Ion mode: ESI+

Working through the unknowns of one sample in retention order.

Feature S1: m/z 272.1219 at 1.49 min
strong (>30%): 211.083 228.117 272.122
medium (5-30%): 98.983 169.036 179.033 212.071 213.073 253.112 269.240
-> No annotation.

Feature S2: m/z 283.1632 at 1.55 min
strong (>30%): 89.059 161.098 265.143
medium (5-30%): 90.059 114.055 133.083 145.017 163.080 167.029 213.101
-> Low-mass fragments fit 114.055 C5H8NO2+.

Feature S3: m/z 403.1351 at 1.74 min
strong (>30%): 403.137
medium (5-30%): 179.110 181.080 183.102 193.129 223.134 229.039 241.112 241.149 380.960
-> Tentative composition C19H24NaO8+. A better scan would help confirm this.

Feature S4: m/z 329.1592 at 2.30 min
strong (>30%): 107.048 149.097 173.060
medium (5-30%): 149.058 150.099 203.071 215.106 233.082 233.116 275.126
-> Tentative composition C16H25O7+. Another ion of the same compound would help confirm this.

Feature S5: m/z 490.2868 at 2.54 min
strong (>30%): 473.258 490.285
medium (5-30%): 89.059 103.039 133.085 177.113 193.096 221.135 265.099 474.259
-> [M+NH4]+ of C21H36N4O8; best candidate, uncertain: Laninamivir octanoate, CCCCCCCC(=O)OCC(O)C(OC)C1OC(C(=O)O)=CC(NC(=N)N)C1NC(C)=O. A better scan would help confirm this.
Possible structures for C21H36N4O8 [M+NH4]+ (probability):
Laninamivir octanoate, CCCCCCCC(=O)OCC(O)C(OC)C1OC(C(=O)O)=CC(NC(=N)N)C1NC(C)=O, p=54%
none of these, p=46%
Fragment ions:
89.059 C4H9O2+
103.039 C4H7O3+
133.085 C6H13O3+
177.113 C9H13N4+
193.096 C10H13N2O2+
473.258 C21H37N4O8+ loss of NH3
490.285 C21H40N5O8+ (precursor)

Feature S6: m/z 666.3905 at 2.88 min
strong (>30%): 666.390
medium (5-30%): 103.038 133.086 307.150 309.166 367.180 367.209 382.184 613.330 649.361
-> Losses from the precursor: NH3 to 649.361. Low-mass fragments fit 133.086 C6H13O3+, 103.038 C4H7O3+. Possible markers: 133.086 (polyethylene glycol unit).

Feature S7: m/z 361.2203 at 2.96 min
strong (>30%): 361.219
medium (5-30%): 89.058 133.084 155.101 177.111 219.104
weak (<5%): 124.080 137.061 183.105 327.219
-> Unassigned.

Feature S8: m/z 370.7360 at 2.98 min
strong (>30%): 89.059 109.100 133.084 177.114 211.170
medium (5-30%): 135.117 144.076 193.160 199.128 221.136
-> Low-mass fragments fit 144.076 C5H10N3O2+, 135.117 C10H15+, 89.059 C4H9O2+. Possible markers: 89.059 (polyethylene glycol unit).

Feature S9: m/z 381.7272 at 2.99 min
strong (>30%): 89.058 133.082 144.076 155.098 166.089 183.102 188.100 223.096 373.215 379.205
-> Low-mass fragments fit 144.076 C5H10N3O2+.

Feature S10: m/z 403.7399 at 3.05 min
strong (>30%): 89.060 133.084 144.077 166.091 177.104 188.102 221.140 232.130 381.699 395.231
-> Low-mass fragments fit 144.077 C5H10N3O2+, 89.060 C4H9O2+. Possible markers: 89.060 (polyethylene glycol unit).

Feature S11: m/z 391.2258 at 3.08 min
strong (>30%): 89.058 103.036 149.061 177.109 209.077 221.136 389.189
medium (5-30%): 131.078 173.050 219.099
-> No confident match or formula.

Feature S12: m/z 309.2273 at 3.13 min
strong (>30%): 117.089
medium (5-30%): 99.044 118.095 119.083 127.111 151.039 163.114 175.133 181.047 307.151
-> Low-mass fragments fit 99.044 C5H7O2+.

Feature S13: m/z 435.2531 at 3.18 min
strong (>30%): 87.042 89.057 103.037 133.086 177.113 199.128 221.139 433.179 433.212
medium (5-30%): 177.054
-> Low-mass fragments fit 133.086 C6H13O3+. Possible markers: 133.086 (polyethylene glycol unit).

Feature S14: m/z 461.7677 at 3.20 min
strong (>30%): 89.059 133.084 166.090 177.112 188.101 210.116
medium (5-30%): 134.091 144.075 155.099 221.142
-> Low-mass fragments fit 89.059 C4H9O2+. Possible markers: 89.059 (polyethylene glycol unit).

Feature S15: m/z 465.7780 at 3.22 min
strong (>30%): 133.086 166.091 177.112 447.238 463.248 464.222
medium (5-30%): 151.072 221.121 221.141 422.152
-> Low-mass fragments fit 133.086 C6H13O3+. Possible markers: 133.086 (polyethylene glycol unit).
